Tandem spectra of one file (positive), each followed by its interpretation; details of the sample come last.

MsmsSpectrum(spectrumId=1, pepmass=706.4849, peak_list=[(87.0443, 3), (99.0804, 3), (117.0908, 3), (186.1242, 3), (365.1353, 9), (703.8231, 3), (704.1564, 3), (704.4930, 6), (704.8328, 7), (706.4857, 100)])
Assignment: Low-mass fragments fit 117.0908 C6H13O2+, 99.0804 C6H11O+, 87.0443 C4H7O2+. Retention time: 628 s.

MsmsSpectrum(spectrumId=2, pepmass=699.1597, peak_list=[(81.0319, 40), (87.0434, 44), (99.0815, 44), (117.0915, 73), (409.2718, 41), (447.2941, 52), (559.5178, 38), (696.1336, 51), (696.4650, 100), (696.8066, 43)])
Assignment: Low-mass fragments fit 117.0915 C6H13O2+. Retention time: 629 s.

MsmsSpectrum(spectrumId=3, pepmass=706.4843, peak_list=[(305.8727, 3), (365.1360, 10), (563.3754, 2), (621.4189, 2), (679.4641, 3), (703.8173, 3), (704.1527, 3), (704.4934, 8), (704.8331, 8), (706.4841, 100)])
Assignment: Not annotated. Retention time: 629 s.

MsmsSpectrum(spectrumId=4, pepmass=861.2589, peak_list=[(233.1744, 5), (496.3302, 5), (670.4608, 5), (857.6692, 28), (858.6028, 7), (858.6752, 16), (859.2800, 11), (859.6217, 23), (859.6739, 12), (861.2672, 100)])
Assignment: No annotation. Retention time: 630 s.

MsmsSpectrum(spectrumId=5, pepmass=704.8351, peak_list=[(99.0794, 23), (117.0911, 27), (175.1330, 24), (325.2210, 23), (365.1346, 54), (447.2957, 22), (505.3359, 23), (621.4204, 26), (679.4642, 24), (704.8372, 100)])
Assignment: Low-mass fragments fit 117.0911 C6H13O2+. Retention time: 631 s.

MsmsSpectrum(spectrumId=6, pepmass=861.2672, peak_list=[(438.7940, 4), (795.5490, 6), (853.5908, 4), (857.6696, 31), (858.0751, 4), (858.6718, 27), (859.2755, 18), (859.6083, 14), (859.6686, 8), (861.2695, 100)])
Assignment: Not annotated. Retention time: 633 s.

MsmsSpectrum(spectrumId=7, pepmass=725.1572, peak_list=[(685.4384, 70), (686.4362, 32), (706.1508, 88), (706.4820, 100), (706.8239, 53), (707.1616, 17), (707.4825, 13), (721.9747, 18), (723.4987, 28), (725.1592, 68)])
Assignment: No confident match or formula. Retention time: 635 s.

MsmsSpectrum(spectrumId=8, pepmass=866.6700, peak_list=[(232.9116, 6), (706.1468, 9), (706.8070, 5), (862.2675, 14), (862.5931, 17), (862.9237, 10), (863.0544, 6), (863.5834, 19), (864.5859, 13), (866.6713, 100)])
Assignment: Tentative composition C48H93NNaO10+. This ion alone may not settle the call. Retention time: 636 s.

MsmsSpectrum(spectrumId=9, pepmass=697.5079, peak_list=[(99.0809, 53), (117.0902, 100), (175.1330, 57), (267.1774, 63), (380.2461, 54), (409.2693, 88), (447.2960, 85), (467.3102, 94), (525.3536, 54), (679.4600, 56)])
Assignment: Low-mass fragments fit 99.0809 C6H11O+. Retention time: 636 s.

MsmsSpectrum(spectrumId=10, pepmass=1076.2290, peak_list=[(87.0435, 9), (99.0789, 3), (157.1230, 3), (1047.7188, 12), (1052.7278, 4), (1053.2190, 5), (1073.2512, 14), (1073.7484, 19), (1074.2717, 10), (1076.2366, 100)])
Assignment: Low-mass fragments fit 87.0435 C4H7O2+. Retention time: 641 s.

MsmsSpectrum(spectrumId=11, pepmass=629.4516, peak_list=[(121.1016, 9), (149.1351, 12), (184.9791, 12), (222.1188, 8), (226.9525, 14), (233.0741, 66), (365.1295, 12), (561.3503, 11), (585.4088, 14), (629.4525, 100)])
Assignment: Tentative composition C37H61N2O6+. A better scan would help confirm this. Some main peaks are unassigned, so the spectrum may be mixed. Retention time: 645 s.

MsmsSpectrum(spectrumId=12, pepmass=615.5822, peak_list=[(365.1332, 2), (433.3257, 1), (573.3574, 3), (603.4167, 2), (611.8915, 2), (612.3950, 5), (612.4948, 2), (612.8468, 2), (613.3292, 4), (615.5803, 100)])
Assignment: Tentative composition C38H76N2NaO2+. This ion alone may not settle the call. Retention time: 648 s.

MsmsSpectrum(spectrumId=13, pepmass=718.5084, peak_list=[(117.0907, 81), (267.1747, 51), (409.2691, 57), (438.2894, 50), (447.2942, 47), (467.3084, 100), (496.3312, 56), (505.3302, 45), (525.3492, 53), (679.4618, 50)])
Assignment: Low-mass fragments fit 117.0907 C6H13O2+. Retention time: 649 s.

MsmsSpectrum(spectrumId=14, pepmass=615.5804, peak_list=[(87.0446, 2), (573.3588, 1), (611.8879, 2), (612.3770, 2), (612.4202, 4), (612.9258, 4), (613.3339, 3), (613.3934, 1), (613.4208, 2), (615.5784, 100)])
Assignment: Tentative composition C38H76N2NaO2+. This ion alone may not settle the call. Retention time: 649 s.

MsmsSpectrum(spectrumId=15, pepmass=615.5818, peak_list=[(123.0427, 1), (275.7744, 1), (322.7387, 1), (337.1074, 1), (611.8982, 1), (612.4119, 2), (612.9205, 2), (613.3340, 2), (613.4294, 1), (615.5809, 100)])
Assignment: Tentative composition C38H76N2NaO2+. This ion alone may not settle the call. Retention time: 650 s.

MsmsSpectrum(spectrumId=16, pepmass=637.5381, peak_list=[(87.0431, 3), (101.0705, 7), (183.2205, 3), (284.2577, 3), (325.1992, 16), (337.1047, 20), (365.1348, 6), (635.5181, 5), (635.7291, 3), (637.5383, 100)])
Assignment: Reads as inorganic or metal-containing ion. A better scan would help confirm this. Retention time: 650 s.

MsmsSpectrum(spectrumId=17, pepmass=593.5982, peak_list=[(226.9513, 10), (309.3235, 33), (310.3105, 100, "C20H40NO+"), (311.3143, 42), (312.3264, 8, "C20H42NO+"), (327.3412, 22), (337.1032, 9), (590.3627, 8), (590.4069, 6), (593.5999, 58, "C38H77N2O2+ precursor")])
Assignment: Tentatively CCCCCCCCCCCCCCCCCC(=O)NCCNC(=O)CCCCCCCCCCCCCCCCC or a related isomer (C38H76N2O2, [M+H]+). A better scan would help confirm this. Retention time: 651 s.
Chance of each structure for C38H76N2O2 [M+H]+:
  CCCCCCCCCCCCCCCCCC(=O)NCCNC(=O)CCCCCCCCCCCCCCCCC 0.62
  CC(C)CCCCCCCCCCCCCCC(=O)NCCNC(=O)CCCCCCCCCCCCCCC(C)C 0.04
  something else 0.34

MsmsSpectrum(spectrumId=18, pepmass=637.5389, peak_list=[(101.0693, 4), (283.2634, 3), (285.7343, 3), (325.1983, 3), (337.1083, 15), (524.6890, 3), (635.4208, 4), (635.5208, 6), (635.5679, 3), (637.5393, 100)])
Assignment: Reads as inorganic or metal-containing ion. A better scan would help confirm this. Retention time: 651 s.

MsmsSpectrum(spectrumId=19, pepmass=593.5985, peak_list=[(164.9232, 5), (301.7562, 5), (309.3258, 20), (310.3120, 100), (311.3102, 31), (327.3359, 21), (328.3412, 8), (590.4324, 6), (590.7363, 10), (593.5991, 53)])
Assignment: The ion is C38H77N2O2+. A better scan would help confirm this. Retention time: 653 s.

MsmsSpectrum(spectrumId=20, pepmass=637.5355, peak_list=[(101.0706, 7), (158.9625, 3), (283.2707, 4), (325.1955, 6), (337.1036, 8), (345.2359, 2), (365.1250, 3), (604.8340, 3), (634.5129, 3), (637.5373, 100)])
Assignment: Low-mass fragments fit 101.0706 C4H9N2O+. Retention time: 659 s.

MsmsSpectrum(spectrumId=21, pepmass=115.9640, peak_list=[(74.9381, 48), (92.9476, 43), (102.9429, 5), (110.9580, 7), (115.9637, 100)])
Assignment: Reads as inorganic or metal-containing ion. Retention time: 664 s.

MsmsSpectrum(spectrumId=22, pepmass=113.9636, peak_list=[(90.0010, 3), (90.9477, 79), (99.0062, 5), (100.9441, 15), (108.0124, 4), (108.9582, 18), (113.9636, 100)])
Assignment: Reads as inorganic or metal-containing ion. Retention time: 665 s.

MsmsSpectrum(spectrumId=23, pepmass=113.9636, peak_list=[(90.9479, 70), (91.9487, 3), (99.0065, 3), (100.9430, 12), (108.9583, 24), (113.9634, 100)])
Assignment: Reads as inorganic or metal-containing ion. Retention time: 666 s.

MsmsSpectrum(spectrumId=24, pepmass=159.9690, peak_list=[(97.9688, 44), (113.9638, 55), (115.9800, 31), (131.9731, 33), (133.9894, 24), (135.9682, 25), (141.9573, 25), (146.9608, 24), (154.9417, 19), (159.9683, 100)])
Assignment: Reads as inorganic or metal-containing ion. Retention time: 667 s.

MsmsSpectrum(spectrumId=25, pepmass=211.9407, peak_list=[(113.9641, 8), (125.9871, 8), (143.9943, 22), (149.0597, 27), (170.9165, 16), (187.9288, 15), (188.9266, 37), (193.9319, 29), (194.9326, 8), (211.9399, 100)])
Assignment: Reads as inorganic or metal-containing ion. Retention time: 667 s.

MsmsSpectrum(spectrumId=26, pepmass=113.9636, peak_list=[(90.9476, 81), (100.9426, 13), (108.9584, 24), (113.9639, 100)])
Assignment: Reads as inorganic or metal-containing ion. Retention time: 667 s.

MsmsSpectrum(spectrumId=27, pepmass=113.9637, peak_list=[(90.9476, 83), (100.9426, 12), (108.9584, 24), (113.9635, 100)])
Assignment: Reads as inorganic or metal-containing ion. Retention time: 668 s.

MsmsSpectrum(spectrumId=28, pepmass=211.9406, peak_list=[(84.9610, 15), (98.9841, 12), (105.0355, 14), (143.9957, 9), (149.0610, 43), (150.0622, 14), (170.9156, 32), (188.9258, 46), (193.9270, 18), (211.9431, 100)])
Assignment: Reads as inorganic or metal-containing ion. Retention time: 669 s.

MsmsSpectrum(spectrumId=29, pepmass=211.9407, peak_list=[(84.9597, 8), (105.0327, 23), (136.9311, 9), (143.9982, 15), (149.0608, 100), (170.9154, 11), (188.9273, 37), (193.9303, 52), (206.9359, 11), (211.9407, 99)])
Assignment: Reads as inorganic or metal-containing ion. Retention time: 670 s.

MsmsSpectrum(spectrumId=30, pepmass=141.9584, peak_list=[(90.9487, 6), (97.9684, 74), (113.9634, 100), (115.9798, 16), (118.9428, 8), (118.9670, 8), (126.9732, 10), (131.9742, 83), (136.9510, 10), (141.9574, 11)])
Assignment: Reads as inorganic or metal-containing ion. Retention time: 670 s.

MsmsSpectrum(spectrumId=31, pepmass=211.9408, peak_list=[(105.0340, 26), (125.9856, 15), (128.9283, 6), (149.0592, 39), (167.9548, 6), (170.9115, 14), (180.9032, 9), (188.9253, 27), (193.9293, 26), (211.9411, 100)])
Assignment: Reads as inorganic or metal-containing ion. Retention time: 671 s.

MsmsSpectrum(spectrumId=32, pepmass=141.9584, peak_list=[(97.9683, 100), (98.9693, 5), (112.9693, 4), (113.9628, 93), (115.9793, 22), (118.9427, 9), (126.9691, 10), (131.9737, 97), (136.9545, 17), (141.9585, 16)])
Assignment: Reads as inorganic or metal-containing ion. Retention time: 671 s.

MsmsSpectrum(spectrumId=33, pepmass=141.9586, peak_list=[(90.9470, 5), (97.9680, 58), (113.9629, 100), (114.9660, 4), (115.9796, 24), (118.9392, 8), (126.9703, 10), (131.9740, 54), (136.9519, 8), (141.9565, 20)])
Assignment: Reads as inorganic or metal-containing ion. Retention time: 672 s.

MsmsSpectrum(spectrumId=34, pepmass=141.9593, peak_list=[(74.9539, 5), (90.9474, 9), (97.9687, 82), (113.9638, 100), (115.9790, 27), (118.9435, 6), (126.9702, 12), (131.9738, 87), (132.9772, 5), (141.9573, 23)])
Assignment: Reads as inorganic or metal-containing ion. Retention time: 673 s.

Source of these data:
Source: Homo sapiens
Instrument: maXis
Preparation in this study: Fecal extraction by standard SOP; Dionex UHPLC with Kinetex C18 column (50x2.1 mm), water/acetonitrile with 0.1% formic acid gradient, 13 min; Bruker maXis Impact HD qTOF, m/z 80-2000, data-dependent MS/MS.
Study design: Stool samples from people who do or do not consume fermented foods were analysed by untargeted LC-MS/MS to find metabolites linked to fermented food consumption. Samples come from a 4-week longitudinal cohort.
Material: feces
Title: Danone fermentation study
Accession: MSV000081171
